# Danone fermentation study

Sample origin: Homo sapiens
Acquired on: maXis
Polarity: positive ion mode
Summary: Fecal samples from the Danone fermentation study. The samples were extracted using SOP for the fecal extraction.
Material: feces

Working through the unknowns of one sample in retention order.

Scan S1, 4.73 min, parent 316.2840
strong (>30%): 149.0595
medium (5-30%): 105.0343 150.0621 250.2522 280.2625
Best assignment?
C18H38NO3+; most likely C18H37NO3 as [M+H]+. No structure assigned.

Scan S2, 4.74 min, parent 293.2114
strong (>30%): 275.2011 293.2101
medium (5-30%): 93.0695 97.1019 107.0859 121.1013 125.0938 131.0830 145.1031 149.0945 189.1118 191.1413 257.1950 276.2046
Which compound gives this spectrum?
C18H29O3+; most likely C18H28O3 as [M+H]+. No structure assigned.
Annotated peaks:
- 293.2101 C18H29O3+ (precursor)
- 275.2011 C18H27O2+ loss of H2O
- 121.1013 C9H13+
- 107.0859 C8H11+
- 97.1019 C7H13+
- 93.0695 C7H9+

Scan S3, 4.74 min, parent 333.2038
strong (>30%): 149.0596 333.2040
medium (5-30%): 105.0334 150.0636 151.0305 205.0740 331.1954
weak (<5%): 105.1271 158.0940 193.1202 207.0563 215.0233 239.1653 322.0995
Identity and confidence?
The ion is C20H29O4+. A better scan would help confirm this.
Annotated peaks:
- 333.2040 C20H29O4+ (precursor)
- 149.0596 C9H9O2+
- 105.0334 C7H5O+

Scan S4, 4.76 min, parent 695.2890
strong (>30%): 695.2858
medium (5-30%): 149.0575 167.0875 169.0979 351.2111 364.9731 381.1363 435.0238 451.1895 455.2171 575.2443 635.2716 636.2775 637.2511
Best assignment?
Ion formula probably C32H48NaO15+.
Annotated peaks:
- 695.2858 C32H48NaO15+ (precursor)
- 635.2716 C32H43O13+ loss of H5NaO2
- 575.2443 C28H40NaO11+
- 381.1363 C13H26NaO11+
- 351.2111 C27H27+
- 149.0575 C7H10NaO2+

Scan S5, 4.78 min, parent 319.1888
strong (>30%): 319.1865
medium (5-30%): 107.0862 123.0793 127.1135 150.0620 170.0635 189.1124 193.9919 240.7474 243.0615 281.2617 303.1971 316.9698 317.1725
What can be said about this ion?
Fragments with one fitting formula: 107.0862 C8H11+. Formula: undetermined. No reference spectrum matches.

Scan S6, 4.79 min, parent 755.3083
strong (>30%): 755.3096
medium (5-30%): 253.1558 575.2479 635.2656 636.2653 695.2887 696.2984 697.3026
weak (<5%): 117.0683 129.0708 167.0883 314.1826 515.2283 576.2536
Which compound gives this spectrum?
Ion formula probably C34H52NaO17+.
Annotated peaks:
- 755.3096 C34H52NaO17+ (precursor)
- 695.2887 C32H48NaO15+ loss of C2H4O2
- 576.2536 C28H41NaO11+•
- 575.2479 C28H40NaO11+
- 515.2283 C19H40NaO14+
- 253.1558 C16H22NaO+

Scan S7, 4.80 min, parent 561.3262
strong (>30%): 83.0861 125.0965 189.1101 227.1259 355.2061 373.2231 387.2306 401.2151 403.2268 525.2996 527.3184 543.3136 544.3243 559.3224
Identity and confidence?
Ion formula probably C28H49O11+. A better scan would help confirm this.

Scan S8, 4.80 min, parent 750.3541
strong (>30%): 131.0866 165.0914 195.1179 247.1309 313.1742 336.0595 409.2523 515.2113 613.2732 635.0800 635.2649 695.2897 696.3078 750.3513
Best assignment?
Ion formula probably C34H56NO17+. Another ion of the same compound would help confirm this.
Annotated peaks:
- 750.3513 C34H56NO17+ (precursor)
- 696.3078 C30H50NO17+ loss of C4H6
- 613.2732 C29H43NO13+•
- 515.2113 C24H35O12+
- 409.2523 C30H33O+
- 165.0914 C10H13O2+

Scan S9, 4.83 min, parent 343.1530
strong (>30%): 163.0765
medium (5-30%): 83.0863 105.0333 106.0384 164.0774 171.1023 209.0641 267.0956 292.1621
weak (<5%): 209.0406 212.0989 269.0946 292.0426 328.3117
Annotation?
The ion is C20H23O5+.

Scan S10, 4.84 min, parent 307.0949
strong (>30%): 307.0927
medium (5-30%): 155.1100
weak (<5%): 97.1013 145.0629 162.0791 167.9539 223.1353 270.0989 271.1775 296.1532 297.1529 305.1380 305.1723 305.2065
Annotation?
Ion formula probably C17H16NaO4+. A better scan would help confirm this.

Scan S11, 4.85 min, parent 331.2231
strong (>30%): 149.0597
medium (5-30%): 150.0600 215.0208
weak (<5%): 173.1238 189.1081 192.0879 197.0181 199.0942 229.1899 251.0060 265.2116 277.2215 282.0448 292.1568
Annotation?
Ranked ion formulas (unconfirmed): C16H31N2O5+ (score 0.15, explains 37%). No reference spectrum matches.

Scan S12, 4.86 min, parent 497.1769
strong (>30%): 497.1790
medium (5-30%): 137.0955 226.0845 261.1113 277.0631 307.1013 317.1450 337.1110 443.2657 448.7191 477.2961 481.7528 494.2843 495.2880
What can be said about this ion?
Ion formula probably C25H30NaO9+. A better scan would help confirm this.

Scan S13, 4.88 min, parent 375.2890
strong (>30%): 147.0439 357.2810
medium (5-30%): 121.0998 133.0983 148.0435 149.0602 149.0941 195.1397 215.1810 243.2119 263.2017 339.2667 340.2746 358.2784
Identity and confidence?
C24H39O3+; most likely C24H38O3 as [M+H]+. No structure assigned.

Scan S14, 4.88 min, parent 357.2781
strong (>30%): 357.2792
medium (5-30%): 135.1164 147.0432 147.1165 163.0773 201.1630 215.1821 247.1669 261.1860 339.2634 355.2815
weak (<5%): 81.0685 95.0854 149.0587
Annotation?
The ion is C24H37O2+.

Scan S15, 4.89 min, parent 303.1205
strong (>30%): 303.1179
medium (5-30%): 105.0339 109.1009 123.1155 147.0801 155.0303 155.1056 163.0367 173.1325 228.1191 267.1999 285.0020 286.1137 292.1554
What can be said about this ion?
Ion formula probably C15H20NaO5+.

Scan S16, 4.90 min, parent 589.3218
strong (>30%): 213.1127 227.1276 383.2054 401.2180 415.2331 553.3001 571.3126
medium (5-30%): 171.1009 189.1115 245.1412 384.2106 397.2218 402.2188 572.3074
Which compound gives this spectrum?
Ion formula probably C29H49O12+.
Annotated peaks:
- 571.3126 C29H47O11+ loss of H2O
- 553.3001 C29H45O10+ loss of 2 H2O
- 415.2331 C21H35O8+
- 401.2180 C20H33O8+
- 397.2218 C21H33O7+
- 383.2054 C20H31O7+
- 227.1276 C12H19O4+
- 213.1127 C11H17O4+
- 189.1115 C9H17O4+
- 171.1009 C9H15O3+

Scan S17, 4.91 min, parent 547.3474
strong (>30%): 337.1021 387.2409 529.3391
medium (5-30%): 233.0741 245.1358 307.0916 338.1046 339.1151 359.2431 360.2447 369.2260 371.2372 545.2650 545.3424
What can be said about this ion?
Ion formula probably C28H51O10+. A better scan would help confirm this. Some main peaks are unassigned, so the spectrum may be mixed.

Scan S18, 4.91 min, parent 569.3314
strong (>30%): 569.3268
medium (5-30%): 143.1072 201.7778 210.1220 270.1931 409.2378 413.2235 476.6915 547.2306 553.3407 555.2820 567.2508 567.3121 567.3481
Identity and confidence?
Ion formula probably C28H50NaO10+. Another ion of the same compound would help confirm this.

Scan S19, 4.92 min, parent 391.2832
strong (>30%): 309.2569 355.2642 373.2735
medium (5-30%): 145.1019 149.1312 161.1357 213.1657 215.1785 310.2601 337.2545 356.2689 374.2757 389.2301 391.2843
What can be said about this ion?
Tentatively 12-Ketolithocholic acid, CC(CCC(=O)O)C1CCC2C3CCC4CC(O)CCC4(C)C3CC(=O)C12C (C24H38O4, [M+H]+). Likely class: Steroids and steroid derivatives.
Annotated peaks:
- 391.2843 C24H39O4+ (precursor)
- 373.2735 C24H37O3+ loss of H2O
- 355.2642 C24H35O2+ loss of 2 H2O
- 309.2569 C23H33+ loss of CH6O4
- 215.1785 C16H23+
- 145.1019 C11H13+
Candidates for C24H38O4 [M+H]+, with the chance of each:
- 58% 12-Ketolithocholic acid, CC(CCC(=O)O)C1CCC2C3CCC4CC(O)CCC4(C)C3CC(=O)C12C
- 7% CC(CCC(=O)O)C1CCC2C3CCC4CCCCC4(C)C3C(=O)C(O)C12C
- 4% 3beta-Hydroxy-11-oxo-5beta-cholan-24-oic Acid, CC(CCC(=O)O)C1CCC2C3CCC4CC(O)CCC4(C)C3C(=O)CC12C
- 4% 3a,7k-chenodeoxy-cholic-acid, CC(CCC(=O)O)C1CCC2C3C(=O)CC4CC(O)CCC4(C)C3CCC12C
- 4% 7beta-Hydroxy-12-oxo-5beta-cholan-24-oic Acid, CC(CCC(=O)O)C1CCC2C3C(O)CC4CCCCC4(C)C3CC(=O)C12C
- 23% not listed

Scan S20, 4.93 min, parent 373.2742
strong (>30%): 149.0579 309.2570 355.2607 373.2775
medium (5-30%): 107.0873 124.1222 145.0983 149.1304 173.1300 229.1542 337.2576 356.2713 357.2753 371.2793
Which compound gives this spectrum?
Losses from the precursor: CH2O2 + H2O to 309.2570. Formula: undetermined. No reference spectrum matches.

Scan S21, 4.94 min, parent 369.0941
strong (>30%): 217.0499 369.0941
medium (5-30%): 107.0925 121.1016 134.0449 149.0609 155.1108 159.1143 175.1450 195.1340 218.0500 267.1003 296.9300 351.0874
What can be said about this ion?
Ion formula probably C18H18NaO7+.
Annotated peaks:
- 369.0941 C18H18NaO7+ (precursor)
- 217.0499 C12H9O4+
- 121.1016 C9H13+

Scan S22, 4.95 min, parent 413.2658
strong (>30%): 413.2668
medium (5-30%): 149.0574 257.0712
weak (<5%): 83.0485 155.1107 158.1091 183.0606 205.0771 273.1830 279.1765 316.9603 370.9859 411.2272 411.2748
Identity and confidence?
Ion formula probably C24H38NaO4+.

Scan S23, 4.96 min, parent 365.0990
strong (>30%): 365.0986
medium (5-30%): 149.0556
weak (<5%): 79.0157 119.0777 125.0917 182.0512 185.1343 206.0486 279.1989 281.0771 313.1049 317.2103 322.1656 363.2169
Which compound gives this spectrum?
Ion formula probably C19H18NaO6+.

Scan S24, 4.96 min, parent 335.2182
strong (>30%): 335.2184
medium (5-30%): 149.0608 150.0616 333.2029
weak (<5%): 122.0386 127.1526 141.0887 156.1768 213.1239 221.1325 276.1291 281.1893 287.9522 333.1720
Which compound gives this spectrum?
The ion is C18H32NaO4+. A better scan would help confirm this.

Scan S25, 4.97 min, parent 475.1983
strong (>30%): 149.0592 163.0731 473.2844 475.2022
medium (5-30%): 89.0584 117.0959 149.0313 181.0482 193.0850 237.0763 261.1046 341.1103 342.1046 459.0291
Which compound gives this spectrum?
Ion formula probably C25H31O9+. A better scan would help confirm this.

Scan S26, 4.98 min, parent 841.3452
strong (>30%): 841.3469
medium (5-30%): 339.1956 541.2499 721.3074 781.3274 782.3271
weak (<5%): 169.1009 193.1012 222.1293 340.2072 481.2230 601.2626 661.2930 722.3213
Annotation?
Ion formula probably C38H58NaO19+. A better scan would help confirm this.
Annotated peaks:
- 841.3469 C38H58NaO19+ (precursor)
- 721.3074 C36H49O15+
- 661.2930 C27H49O18+
- 601.2626 C30H42NaO11+
- 541.2499 C23H41O14+
- 481.2230 C19H38NaO12+
- 339.1956 C22H27O3+
- 193.1012 C15H13+
- 169.1009 C13H13+

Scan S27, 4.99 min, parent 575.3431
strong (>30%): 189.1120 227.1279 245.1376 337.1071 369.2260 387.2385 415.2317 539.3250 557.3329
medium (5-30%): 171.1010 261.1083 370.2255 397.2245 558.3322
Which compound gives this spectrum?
Ion formula probably C29H51O11+.
Annotated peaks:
- 557.3329 C29H49O10+ loss of H2O
- 415.2317 C21H35O8+
- 387.2385 C20H35O7+
- 369.2260 C20H33O6+
- 245.1376 C12H21O5+
- 227.1279 C12H19O4+
- 189.1120 C9H17O4+
- 171.1010 C9H15O3+

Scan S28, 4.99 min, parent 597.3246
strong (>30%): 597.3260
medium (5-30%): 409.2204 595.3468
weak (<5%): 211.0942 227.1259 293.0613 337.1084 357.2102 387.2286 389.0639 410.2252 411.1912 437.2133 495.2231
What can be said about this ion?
The ion is C29H50NaO11+. A better scan would help confirm this.

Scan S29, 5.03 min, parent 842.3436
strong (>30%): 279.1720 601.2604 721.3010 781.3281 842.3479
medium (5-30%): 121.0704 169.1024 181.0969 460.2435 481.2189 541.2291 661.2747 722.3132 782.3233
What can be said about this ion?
Ion formula probably C38H58NaO19+. The selected precursor is its M+1 isotope peak.
